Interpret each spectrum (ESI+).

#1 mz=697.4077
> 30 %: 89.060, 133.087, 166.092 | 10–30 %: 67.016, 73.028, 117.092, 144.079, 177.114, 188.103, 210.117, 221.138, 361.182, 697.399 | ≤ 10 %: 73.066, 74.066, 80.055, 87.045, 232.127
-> No annotation. Elutes at 776 s.

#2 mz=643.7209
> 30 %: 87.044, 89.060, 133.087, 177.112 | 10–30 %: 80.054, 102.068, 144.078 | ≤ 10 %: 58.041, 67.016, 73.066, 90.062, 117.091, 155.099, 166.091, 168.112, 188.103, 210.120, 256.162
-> No confident match or formula. Elutes at 770 s.

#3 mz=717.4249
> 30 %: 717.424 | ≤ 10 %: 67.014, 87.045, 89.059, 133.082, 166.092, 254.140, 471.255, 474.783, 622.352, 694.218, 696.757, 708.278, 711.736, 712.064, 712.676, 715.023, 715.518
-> No annotation. Elutes at 782 s.

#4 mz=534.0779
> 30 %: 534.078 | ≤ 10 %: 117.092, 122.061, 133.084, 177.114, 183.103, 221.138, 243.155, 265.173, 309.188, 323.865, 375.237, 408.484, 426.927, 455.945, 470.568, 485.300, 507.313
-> No annotation. Elutes at 781 s.

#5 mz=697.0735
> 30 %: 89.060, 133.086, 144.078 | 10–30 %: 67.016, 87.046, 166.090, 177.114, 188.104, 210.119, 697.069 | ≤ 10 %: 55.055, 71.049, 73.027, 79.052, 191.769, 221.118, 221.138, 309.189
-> Unknown. Elutes at 775 s.

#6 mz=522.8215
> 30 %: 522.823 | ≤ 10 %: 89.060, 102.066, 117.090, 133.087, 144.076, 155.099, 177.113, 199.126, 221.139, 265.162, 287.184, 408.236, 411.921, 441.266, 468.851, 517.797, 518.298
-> Unknown. Elutes at 780 s.

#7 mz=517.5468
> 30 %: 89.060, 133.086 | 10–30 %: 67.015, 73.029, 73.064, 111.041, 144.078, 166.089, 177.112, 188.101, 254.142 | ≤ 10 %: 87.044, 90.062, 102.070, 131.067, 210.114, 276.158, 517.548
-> Unknown. Elutes at 773 s.

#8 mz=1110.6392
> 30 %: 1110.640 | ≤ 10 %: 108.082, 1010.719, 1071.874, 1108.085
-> Best ion formula, uncertain: C57H88N7O15+. Elutes at 782 s.

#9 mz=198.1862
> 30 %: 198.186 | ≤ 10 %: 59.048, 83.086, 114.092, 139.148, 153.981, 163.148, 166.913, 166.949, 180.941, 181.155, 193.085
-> Composition C12H24NO+; not identified further. Elutes at 795 s.

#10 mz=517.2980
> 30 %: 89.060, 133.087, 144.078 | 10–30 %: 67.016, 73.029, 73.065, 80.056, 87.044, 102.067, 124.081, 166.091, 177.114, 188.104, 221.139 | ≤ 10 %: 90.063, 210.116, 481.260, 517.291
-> No annotation. Elutes at 774 s.

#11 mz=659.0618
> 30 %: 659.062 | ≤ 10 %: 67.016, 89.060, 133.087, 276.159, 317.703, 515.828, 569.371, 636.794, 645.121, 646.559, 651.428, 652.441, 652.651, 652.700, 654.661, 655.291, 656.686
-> Unknown. Elutes at 771 s.

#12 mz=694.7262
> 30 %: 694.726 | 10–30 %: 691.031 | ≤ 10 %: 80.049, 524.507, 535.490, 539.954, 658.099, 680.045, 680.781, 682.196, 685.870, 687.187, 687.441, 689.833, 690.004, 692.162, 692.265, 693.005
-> No confident match or formula. Elutes at 779 s.

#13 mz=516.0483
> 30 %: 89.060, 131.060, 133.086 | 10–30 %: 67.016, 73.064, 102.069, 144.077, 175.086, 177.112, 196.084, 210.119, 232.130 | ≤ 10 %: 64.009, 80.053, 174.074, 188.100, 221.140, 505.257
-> No annotation. Elutes at 773 s.

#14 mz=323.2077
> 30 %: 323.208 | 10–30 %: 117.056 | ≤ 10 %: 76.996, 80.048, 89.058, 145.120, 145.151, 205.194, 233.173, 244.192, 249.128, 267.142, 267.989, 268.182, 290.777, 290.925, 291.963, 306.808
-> Composition C15H31O7+; not identified further. A better scan would help confirm this. Elutes at 793 s.

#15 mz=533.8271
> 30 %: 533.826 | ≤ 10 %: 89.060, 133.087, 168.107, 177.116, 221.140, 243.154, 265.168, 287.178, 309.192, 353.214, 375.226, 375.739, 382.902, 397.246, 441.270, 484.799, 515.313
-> No confident match or formula. Elutes at 781 s.

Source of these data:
Organism: Mus musculus
Mass spectrometer: 6545 Q-TOF LC/MS
Study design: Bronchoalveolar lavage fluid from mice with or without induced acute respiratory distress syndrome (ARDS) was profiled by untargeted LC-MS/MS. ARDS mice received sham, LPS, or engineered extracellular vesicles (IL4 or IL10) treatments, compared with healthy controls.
Latitude and longitude as deposited: 40.00 N, 83.02 W
Treatment: ARDS, LPS
Material: bronchoalveolar lavage fluid
Health: ARDS
Extract: chloroform-methanol-water (1:3:1)
Project: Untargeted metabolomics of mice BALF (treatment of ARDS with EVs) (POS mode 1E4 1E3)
